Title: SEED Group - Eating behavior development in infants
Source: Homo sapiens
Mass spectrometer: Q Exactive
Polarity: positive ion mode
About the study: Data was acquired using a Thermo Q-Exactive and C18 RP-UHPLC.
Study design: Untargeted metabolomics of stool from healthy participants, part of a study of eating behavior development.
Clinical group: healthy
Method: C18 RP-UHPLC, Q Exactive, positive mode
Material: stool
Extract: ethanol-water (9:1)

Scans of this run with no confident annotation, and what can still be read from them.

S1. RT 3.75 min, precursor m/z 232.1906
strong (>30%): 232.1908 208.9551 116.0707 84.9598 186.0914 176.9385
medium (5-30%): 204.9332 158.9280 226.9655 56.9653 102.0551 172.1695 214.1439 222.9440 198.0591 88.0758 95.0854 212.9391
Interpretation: Best ion formula, uncertain: C12H26NO3+. Much of the strong signal is not assigned to this ion.

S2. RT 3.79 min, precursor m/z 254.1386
strong (>30%): 191.1067 [C12H15O2+ (loss of CH5NO2)] 219.1017 [C13H15O3+ (loss of H2O + NH3)] 123.0417 254.1386 [C13H20NO4+ (precursor)]
medium (5-30%): 163.0753 [C10H11O2+ (loss of C3H9NO2)] 203.0222 145.1014 [C11H13+] 137.0572 165.0888 121.0626 154.1225 [C9H16NO+] 56.9652 87.0441 [C4H7O2+] 179.0680 84.9599 81.0699 [C6H9+] 173.0963 [C12H13O+ (loss of CH7NO3)] 124.0453
Interpretation: Tentatively Ibuprofen carboxy acid, CC(Cc1ccc(C(C)C(=O)O)cc1)C(=O)O or a related isomer (C13H16O4, [M+NH4]+).
Structure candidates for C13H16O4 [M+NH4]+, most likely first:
  0.26 Ibuprofen carboxy acid, CC(Cc1ccc(C(C)C(=O)O)cc1)C(=O)O
  0.74 other

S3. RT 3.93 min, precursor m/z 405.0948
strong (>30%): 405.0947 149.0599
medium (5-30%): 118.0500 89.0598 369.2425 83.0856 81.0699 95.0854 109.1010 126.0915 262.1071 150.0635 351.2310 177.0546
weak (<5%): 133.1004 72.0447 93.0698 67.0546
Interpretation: By mass alone: 126.0915 C7H12NO+, 118.0500 C4H8NO3+, 109.1010 C8H13+, 95.0854 C7H11+, 93.0698 C7H9+, 89.0598 C4H9O2+, 83.0856 C6H11+, 81.0699 C6H9+, 72.0447 C3H6NO+, 67.0546 C5H7+.

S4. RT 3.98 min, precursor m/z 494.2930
strong (>30%): 414.3368 [C27H44NO2+ (loss of SO3)]
medium (5-30%): 396.3260 [C27H42NO+ (loss of H2O4S)] 89.0597 494.2934 [C27H44NO5S+ (precursor)] 133.0858 415.3403 87.0442 [C4H7O2+]
weak (<5%): 73.0286 [C3H5O2+] 397.3292 102.0674 177.1121 475.3603 80.0546
Interpretation: Ion C27H44NO5S+, likely [M+H]+ of C27H43NO5S; structure open.

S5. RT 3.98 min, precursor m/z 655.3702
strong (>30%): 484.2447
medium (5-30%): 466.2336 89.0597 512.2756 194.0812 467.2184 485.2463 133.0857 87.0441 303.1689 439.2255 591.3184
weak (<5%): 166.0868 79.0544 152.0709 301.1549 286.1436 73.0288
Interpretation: By mass alone: 89.0597 C4H9O2+, 87.0441 C4H7O2+.

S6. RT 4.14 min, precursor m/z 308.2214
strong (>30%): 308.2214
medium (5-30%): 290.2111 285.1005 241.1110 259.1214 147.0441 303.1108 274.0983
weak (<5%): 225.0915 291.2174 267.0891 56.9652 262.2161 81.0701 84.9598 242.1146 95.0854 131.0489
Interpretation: Composition C18H30NO3+; not identified further. A better scan would help confirm this.

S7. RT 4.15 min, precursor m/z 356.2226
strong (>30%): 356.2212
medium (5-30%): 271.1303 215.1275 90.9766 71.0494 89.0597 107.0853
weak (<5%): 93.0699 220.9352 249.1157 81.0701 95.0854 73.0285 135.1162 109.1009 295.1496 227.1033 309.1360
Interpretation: By mass alone: 135.1162 C10H15+, 109.1009 C8H13+, 107.0853 C8H11+, 95.0854 C7H11+, 93.0699 C7H9+, 89.0597 C4H9O2+, 81.0701 C6H9+, 73.0285 C3H5O2+, 71.0494 C4H7O+.

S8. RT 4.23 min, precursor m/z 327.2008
strong (>30%): 89.0598 [C4H9O2+] 133.0860
medium (5-30%): 321.1852 177.1123 [C8H17O4+] 267.1567 116.0709 81.0702 [C6H9+] 123.0418 95.0854 [C7H11+] 298.9379
weak (<5%): 109.1011 [C8H13+] 93.0698 [C7H9+] 97.0260 121.1011 107.0854 259.1208 67.0547 226.9151
Interpretation: Likely heptaethylene glycol, OCCOCCOCCOCCOCCOCCOCCO or a close isomer (C14H30O8, [M+H]+).
Structure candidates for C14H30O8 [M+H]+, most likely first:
  0.45 heptaethylene glycol, OCCOCCOCCOCCOCCOCCOCCO
  0.55 other
